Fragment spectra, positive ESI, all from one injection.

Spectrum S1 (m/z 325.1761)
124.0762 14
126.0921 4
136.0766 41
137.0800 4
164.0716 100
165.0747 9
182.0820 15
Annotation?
Tentative composition C16H25N2O5+. The call may need more than this one scan. RT = 188 s.
Peak assignments: 124.0762 = C7H10NO+; 136.0766 = C8H10NO+; 164.0716 = C9H10NO2+; 182.0820 = C9H12NO3+

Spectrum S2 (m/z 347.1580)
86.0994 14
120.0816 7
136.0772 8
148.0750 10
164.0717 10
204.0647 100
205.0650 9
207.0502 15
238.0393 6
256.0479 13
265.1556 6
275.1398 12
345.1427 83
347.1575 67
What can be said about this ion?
Low-mass fragments fit 136.0772 C8H10NO+, 120.0816 C8H10N+. RT = 188 s

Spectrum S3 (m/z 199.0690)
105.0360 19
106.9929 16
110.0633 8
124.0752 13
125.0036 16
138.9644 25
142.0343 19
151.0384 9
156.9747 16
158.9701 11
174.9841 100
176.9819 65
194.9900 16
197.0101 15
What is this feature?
No annotation. RT = 191 s

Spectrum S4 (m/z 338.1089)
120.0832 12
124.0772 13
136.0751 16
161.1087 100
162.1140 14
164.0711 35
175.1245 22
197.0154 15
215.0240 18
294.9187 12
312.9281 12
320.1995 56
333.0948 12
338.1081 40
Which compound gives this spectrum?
Low-mass fragments fit 124.0772 C7H10NO+. RT = 192 s

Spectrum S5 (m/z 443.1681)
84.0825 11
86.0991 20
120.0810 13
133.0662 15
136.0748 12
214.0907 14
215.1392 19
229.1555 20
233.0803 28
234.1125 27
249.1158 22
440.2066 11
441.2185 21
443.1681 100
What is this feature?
Low-mass fragments fit 120.0810 C8H10N+. RT = 197 s

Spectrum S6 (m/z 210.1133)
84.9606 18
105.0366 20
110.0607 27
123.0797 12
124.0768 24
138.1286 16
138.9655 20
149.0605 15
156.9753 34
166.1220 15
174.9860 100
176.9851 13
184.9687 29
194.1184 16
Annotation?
C11H16NO3+; most likely C11H15NO3 as [M+H]+. No structure assigned. Much of the strong signal is not assigned to this ion. RT = 199 s

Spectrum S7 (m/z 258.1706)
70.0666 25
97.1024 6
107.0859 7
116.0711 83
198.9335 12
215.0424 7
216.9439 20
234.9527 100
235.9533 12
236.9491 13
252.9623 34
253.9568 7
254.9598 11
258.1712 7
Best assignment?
Tentative composition C13H24NO4+. The call may need more than this one scan. Much of the strong signal is not assigned to this ion. RT = 203 s

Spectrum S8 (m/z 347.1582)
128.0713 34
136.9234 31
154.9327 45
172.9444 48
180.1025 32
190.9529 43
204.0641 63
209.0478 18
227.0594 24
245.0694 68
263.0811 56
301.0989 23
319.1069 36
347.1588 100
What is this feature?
No confident match or formula. RT = 205 s

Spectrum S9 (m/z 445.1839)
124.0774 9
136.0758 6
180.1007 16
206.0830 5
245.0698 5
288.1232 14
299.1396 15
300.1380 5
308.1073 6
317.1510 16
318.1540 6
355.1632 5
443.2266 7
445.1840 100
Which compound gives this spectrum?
Low-mass fragments fit 124.0774 C7H10NO+. Ranked ion formulas (unconfirmed): C19H29N2O10+, score 0.11. RT = 213 s

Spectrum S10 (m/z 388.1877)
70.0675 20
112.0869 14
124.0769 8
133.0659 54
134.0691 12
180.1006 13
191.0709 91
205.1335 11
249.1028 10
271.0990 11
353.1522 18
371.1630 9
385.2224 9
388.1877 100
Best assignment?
Tentative composition C20H26N3O5+. RT = 215 s.
Peak assignments: 112.0869 = C5H10N3+; 124.0769 = C7H10NO+; 133.0659 = C9H9O+; 191.0709 = C11H11O3+; 205.1335 = C12H17N2O+; 249.1028 = C13H15NO4+•; 271.0990 = C16H15O4+; 353.1522 = C20H21N2O4+ loss of H2O + NH3; 371.1630 = C20H23N2O5+ loss of NH3; 388.1877 = C20H26N3O5+ precursor

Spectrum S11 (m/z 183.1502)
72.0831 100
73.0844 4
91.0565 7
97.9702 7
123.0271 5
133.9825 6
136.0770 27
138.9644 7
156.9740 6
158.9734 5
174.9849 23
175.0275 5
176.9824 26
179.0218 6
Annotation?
Tentative composition C10H19N2O+. Much of the strong signal is not assigned to this ion. RT = 217 s

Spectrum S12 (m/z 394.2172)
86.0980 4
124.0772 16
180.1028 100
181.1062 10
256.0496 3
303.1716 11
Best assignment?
Low-mass fragments fit 124.0772 C7H10NO+. Ranked ion formulas (unconfirmed): C20H32N3O3S+, score 0.21. RT = 219 s

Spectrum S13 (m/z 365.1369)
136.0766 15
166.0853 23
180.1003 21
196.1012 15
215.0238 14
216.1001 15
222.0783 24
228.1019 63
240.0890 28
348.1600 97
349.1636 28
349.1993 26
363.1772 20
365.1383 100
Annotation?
No confident match or formula. RT = 223 s

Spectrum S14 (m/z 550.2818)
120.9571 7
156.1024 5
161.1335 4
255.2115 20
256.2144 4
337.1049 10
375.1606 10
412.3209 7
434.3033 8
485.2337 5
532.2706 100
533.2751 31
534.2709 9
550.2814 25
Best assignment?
C27H45NNaO7S+; most likely C27H45NO7S as [M+Na]+. No structure assigned. Class: Steroids and steroid derivatives. Another ion of the same compound would help confirm this. RT = 225 s.
Peak assignments: 156.1024 = C8H14NO2+; 161.1335 = C12H17+; 375.1606 = C19H28NaO4S+; 412.3209 = C25H43NNaO2+; 532.2706 = C27H43NNaO6S+ loss of H2O; 550.2814 = C27H45NNaO7S+ precursor

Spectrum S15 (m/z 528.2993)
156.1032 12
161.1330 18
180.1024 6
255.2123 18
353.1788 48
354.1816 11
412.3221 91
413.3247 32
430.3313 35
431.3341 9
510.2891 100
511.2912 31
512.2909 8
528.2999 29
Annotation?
C27H46NO7S+; most likely C27H45NO7S as [M+H]+. No structure assigned. Class: Steroids and steroid derivatives. This scan alone may not settle the call. RT = 227 s.
Peak assignments: 156.1032 = C8H14NO2+; 161.1330 = C12H17+; 180.1024 = C10H14NO2+; 255.2123 = C19H27+; 353.1788 = C19H29O4S+; 510.2891 = C27H44NO6S+ loss of H2O; 528.2999 = C27H46NO7S+ precursor

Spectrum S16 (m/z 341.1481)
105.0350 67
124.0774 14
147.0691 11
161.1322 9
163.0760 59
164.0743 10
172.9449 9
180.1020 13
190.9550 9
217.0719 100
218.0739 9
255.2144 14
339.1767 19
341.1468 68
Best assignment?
Tentative composition C17H22N2NaO4+. Another ion of the same compound would help confirm this. RT = 228 s.
Peak assignments: 105.0350 = C7H5O+; 124.0774 = C7H10NO+; 147.0691 = C9H9NO+•; 161.1322 = C12H17+; 163.0760 = C10H11O2+; 180.1020 = C10H14NO2+; 217.0719 = C10H12NNaO3+•; 341.1468 = C17H22N2NaO4+ precursor

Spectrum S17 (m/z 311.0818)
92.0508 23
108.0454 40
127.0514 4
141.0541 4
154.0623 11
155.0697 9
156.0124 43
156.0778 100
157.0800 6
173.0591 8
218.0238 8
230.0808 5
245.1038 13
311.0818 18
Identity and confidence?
Likely Sulfadimethoxine, COc1cc(NS(=O)(=O)c2ccc(N)cc2)nc(OC)n1 (C12H14N4O4S, [M+H]+). Class: Benzene and substituted derivatives. RT = 231 s.
Ranked candidates for C12H14N4O4S [M+H]+: Sulfadimethoxine, COc1cc(NS(=O)(=O)c2ccc(N)cc2)nc(OC)n1, p=0.79; sulphamoprine, COc1cc(OC)nc(NS(=O)(=O)c2ccc(N)cc2)n1, p=0.09; Sulfadoxine, COc1ncnc(NS(=O)(=O)c2ccc(N)cc2)c1OC, p=0.05; not listed, p=0.07
Peak assignments: 92.0508 = C6H6N+ (*c1ccc(N)cc1); 108.0454 = C6H6NO+; 154.0623 = C6H8N3O2+ (*Nc1cc(OC)nc(OC)n1); 156.0124 = C6H6NO2S+ (*S(=O)(=O)c1ccc(N)cc1); 156.0778 = C6H10N3O2+ (*Nc1cc(OC)nc(OC)n1); 218.0238 = C6H8N3O4S+ (*S(=O)(=O)Nc1cc(OC)nc(OC)n1); 245.1038 = C12H13N4O2+ loss of H2O2S; 311.0818 = C12H15N4O4S+ precursor

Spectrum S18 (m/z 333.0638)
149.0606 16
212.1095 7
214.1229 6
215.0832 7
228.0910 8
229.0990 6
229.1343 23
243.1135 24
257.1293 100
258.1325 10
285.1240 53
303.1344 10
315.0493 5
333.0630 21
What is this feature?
Ion formula C12H14N4NaO4S+; adduct and structure open. Another ion of the same compound would help confirm this. Much of the strong signal is not assigned to this ion. RT = 231 s

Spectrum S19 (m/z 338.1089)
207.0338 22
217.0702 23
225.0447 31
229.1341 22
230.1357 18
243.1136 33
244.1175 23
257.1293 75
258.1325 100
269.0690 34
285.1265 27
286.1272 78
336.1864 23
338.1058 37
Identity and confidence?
Unknown. RT = 232 s

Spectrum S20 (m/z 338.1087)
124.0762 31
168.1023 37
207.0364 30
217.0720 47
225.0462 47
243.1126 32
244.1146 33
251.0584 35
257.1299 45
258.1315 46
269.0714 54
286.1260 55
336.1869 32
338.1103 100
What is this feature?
No annotation. RT = 234 s

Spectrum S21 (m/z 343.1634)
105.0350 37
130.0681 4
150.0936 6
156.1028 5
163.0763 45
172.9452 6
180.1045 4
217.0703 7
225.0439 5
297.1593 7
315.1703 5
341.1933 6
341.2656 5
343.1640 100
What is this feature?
Neutral losses: CO to 315.1703, CH2O2 to 297.1593. RT = 235 s

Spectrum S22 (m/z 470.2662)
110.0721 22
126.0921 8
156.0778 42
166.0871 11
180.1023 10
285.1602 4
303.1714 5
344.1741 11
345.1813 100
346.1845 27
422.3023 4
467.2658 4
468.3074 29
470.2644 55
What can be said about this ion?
Ranked ion formulas (unconfirmed): C26H36N3O5+, score 0.14. RT = 235 s

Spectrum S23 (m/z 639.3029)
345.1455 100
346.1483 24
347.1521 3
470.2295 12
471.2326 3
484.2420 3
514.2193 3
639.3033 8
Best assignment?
C33H43N4O9+; most likely C33H42N4O9 as [M+H]+. No structure assigned. Class: Tetrapyrroles and derivatives. RT = 240 s.
Peak assignments: 345.1455 = C18H21N2O5+; 470.2295 = C25H32N3O6+; 639.3033 = C33H43N4O9+ precursor

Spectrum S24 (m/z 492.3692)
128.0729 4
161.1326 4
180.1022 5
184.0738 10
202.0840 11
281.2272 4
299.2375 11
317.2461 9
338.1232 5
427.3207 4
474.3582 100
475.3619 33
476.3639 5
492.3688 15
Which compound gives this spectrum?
Tentative composition C29H50NO5+. This scan alone may not settle the call. RT = 240 s.
Peak assignments: 180.1022 = C10H14NO2+; 299.2375 = C21H31O+; 474.3582 = C29H48NO4+ loss of H2O; 492.3688 = C29H50NO5+ precursor

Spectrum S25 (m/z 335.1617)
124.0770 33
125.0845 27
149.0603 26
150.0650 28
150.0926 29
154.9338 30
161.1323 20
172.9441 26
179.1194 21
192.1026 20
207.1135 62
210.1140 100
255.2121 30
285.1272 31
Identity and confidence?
Tentative composition C17H23N2O5+. This scan alone may not settle the call. RT = 240 s.
Peak assignments: 124.0770 = C7H10NO+; 149.0603 = C9H9O2+; 150.0926 = C9H12NO+; 161.1323 = C12H17+; 179.1194 = C10H15N2O+; 192.1026 = C11H14NO2+; 207.1135 = C11H15N2O2+; 210.1140 = C11H16NO3+

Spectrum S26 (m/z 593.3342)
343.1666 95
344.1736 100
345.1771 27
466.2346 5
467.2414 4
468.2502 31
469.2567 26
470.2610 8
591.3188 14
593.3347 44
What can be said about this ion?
C33H45N4O6+; most likely C33H44N4O6 as [M+H]+. No structure assigned. Class: Tetrapyrroles and derivatives. RT = 244 s.
Ranked candidates for C33H44N4O6 [M+H]+: CCC1=C(C)C(=O)NC1CC1=NC(=Cc2[nH]c(CC3NC(=O)C(CC)C3C)c(C)c2CCC(=O)O)C(CCC(=O)O)=C1C (in silico), p=0.12; CCC=C(C)C(Cc1[nH]c(C=C2N=C(CC3NC(=O)C(C)=C3CC)C(C)=C2CCC(=O)O)c(CCC(=O)O)c1C)NC=O, p=0.04; not listed, p=0.84
Peak assignments: 343.1666 = C19H23N2O4+; 344.1736 = C19H24N2O4+•; 466.2346 = C26H32N3O5+; 468.2502 = C26H34N3O5+; 469.2567 = C26H35N3O5+•; 593.3347 = C33H45N4O6+ precursor

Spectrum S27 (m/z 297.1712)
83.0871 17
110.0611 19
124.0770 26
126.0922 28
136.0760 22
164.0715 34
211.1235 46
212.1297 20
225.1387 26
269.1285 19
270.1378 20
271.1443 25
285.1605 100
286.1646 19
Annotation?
Low-mass fragments fit 124.0770 C7H10NO+, 83.0871 C6H11+. RT = 245 s

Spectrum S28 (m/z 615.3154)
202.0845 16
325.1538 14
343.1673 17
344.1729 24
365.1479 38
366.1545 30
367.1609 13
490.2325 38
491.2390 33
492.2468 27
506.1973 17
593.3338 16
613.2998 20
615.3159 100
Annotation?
[M+Na]+ of C33H44N4O6; best candidate, uncertain: Urobilinogen, CCC1=C(C)C(Cc2[nH]c(Cc3[nH]c(CC4NC(=O)C(C)=C4CC)c(C)c3CCC(=O)O)c(CCC(=O)O)c2C)NC1=O. Class: Tetrapyrroles and derivatives. RT = 245 s.
Ranked candidates for C33H44N4O6 [M+Na]+: Urobilinogen, CCC1=C(C)C(Cc2[nH]c(Cc3[nH]c(CC4NC(=O)C(C)=C4CC)c(C)c3CCC(=O)O)c(CCC(=O)O)c2C)NC1=O, p=0.59; CCC1=C(C)C(Cc2[nH]c(Cc3[nH]c(CC4NC(=O)C(CC)=C4C)c(C)c3CCC(=O)O)c(CCC(=O)O)c2C)NC1=O, p=0.05; not listed, p=0.36
Peak assignments: 492.2468 = C26H35N3NaO5+; 615.3159 = C33H44N4NaO6+ precursor

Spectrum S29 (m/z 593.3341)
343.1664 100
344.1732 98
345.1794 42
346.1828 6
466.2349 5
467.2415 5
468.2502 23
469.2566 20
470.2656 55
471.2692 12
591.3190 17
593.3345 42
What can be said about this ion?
C33H45N4O6+; most likely C33H44N4O6 as [M+H]+. No structure assigned. Class: Tetrapyrroles and derivatives. RT = 246 s.
Ranked candidates for C33H44N4O6 [M+H]+: CCC1=C(C)C(=O)NC1CC1=NC(=Cc2[nH]c(CC3NC(=O)C(CC)C3C)c(C)c2CCC(=O)O)C(CCC(=O)O)=C1C (in silico), p=0.12; CCC=C(C)C(Cc1[nH]c(C=C2N=C(CC3NC(=O)C(C)=C3CC)C(C)=C2CCC(=O)O)c(CCC(=O)O)c1C)NC=O, p=0.04; not listed, p=0.84
Peak assignments: 343.1664 = C19H23N2O4+; 466.2349 = C26H32N3O5+; 467.2415 = C28H35O6+; 468.2502 = C26H34N3O5+; 469.2566 = C26H35N3O5+•; 470.2656 = C26H36N3O5+; 593.3345 = C33H45N4O6+ precursor

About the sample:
Source: Homo sapiens
Acquired on: impact
Material: feces
Clinical group: type 1 diabetes
Method: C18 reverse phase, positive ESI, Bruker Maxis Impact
Extract: methanol-water (1:1)
Study: SEED Grants - - Fecal
Keywords: GNPS, SEED Grants, Metabolomics, Fecal
MassIVE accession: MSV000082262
